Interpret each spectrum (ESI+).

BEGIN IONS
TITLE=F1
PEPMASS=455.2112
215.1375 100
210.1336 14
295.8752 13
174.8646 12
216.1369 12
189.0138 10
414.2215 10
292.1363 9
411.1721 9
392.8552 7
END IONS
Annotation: Composition C20H31N4O8+; not identified further. A better scan would help confirm this. It comes off at 2.2 min.
Possible structures for C20H32N4O9 [M+H-H2O]+ (probability): CC(C)C(NC(=O)C1CCCN1C(=O)C(CCC(=O)O)NC(=O)C(N)CCC(=O)O)C(=O)O (in silico) 17% | none of these 83%
Peak formulas, by exact mass: 189.0138: C5H5N2O6+ | 210.1336: C8H20NO5+ | 215.1375: C10H19N2O3+ | 216.1369: C14H18NO+ | 292.1363: C12H22NO7+ | 411.1721: C19H27N2O8+ (loss of CH4N2)

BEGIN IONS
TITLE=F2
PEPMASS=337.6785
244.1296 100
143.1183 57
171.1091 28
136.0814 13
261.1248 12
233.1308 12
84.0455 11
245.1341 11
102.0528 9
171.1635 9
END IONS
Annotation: Small ions: 102.0528 C4H8NO2+, 84.0455 C4H6NO+. It comes off at 2.3 min.

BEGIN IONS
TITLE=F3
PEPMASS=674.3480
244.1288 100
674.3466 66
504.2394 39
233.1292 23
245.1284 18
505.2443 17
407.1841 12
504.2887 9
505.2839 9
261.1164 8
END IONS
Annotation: Tentative composition C32H48N7O9+. It comes off at 2.3 min.
Possible structures for C32H47N7O9 [M+H]+ (probability): CC(N)C(=O)NC(C(=O)N1CCCC1C(=O)NC(Cc1ccc(O)cc1)C(=O)N1CCCC1C(=O)NC(CCC(N)=O)C(=O)O)C(C)C 21% | none of these 79%
Peak formulas, by exact mass: 245.1284: C14H17N2O2+ | 674.3466: C32H48N7O9+ (precursor)

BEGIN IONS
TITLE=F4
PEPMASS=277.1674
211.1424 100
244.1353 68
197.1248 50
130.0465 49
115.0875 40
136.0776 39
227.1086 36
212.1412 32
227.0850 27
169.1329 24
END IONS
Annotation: Small ions: 115.0875 C5H11N2O+. It comes off at 2.4 min.

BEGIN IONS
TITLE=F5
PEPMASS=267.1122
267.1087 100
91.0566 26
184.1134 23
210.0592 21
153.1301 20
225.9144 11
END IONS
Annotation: Tentative composition C16H15N2O2+. A better scan would help confirm this. It comes off at 2.7 min.

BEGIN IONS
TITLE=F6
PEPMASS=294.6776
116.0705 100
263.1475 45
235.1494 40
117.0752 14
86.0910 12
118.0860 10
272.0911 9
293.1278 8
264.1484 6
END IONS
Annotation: Unassigned. It comes off at 2.9 min.

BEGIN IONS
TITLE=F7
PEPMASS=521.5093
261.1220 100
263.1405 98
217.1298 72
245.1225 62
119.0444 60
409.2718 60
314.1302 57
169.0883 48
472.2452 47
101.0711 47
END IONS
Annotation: Small ions: 101.0711 C4H9N2O+. It comes off at 2.9 min.

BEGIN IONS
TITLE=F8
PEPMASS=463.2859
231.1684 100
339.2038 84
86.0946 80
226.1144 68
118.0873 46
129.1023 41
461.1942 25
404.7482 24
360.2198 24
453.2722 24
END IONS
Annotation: Small ions: 118.0873 C5H12NO2+, 86.0946 C5H12N+. Often a marker: 86.0946 (leucine or isoleucine immonium); isomers are possible. It comes off at 3.1 min.

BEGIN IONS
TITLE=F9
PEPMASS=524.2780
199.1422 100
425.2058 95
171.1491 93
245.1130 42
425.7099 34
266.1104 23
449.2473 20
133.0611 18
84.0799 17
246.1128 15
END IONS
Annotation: Losses from the precursor: C2H5NO2 to 449.2473. Small ions: 84.0799 C5H10N+. Often a marker: 84.0799 (lysine or pipecolate immonium); isomers are possible. It comes off at 3.3 min.

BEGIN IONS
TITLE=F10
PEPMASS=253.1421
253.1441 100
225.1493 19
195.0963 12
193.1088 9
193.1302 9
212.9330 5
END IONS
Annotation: Composition C14H21O4+; not identified further. A better scan would help confirm this. It comes off at 5.0 min.

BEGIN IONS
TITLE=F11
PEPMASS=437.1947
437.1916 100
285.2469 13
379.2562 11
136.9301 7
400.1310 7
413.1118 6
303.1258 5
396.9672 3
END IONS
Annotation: Tentative composition C24H30NaO6+. Another ion of the same compound would help confirm this. It comes off at 5.3 min.

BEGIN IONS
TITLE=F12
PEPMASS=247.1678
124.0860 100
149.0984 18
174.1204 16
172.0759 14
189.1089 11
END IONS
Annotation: Tentative composition C12H19N6+. A better scan would help confirm this. It comes off at 5.5 min.
Peak formulas, by exact mass: 124.0860: C6H10N3+

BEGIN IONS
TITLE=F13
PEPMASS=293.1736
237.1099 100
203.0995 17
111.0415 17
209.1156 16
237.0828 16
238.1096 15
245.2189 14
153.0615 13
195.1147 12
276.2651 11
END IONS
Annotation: Tentative composition C17H25O4+. A better scan would help confirm this. It comes off at 6.1 min.
Possible structures for C17H24O4 [M+H]+ (probability): CCC(C)C(=O)c1c(OC)cc2c(c1O)CCC(C)(C)O2 9% | CCC(C)C(=O)c1c(O)cc(OC)c(CC=C(C)C)c1O 3% | none of these 88%
Peak formulas, by exact mass: 195.1147: C15H15+ (loss of C2H10O4) | 209.1156: C12H17O3+ (loss of C5H8O) | 237.1099: C13H17O4+ (loss of C4H8)

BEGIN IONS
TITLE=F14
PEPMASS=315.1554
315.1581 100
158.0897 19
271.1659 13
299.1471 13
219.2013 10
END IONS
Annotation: Tentative composition C17H24NaO4+. Another ion of the same compound would help confirm this. It comes off at 6.1 min.

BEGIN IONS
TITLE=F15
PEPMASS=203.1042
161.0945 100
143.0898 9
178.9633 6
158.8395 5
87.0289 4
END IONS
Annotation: Tentative composition C13H15O2+. It comes off at 6.1 min.
Possible structures for C13H14O2 [M+H]+ (probability): octadecanoyl-[ACP], C=C(C)C1Cc2cc(C(C)=O)ccc2O1 30% | none of these 70%
Peak formulas, by exact mass: 161.0945: C11H13O+ (loss of C2H2O)

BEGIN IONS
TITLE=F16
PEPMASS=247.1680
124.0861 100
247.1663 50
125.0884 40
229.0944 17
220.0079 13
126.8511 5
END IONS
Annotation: Tentative composition C12H19N6+. A better scan would help confirm this. It comes off at 6.3 min.
Peak formulas, by exact mass: 124.0861: C6H10N3+ | 247.1663: C12H19N6+ (precursor)

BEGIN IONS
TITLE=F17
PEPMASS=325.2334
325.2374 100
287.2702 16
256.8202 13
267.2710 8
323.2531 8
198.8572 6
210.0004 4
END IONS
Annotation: Composition C17H34NaO4+; not identified further. Another ion of the same compound would help confirm this. It comes off at 6.5 min.

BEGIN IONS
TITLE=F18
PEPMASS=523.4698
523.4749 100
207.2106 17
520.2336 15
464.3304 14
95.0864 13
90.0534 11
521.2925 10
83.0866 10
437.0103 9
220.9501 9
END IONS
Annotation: Tentative composition C33H63O4+. It comes off at 7.3 min.

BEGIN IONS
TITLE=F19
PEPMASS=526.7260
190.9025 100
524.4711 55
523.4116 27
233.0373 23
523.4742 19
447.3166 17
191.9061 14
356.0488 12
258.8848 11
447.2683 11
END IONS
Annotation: Reads as inorganic or metal-containing ion. A better scan would help confirm this. It comes off at 8.9 min.

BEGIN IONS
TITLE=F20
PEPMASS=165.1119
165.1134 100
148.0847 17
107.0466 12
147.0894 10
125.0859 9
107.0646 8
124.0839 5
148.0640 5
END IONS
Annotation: Composition C8H13N4+; not identified further. A better scan would help confirm this. It comes off at 9.9 min.

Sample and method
Species: Staphylococcus aureus
Acquired on: maXis
Material: bacterial isolate extract
Extract: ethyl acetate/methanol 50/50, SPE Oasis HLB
Clinical group: atopic dermatitis
Data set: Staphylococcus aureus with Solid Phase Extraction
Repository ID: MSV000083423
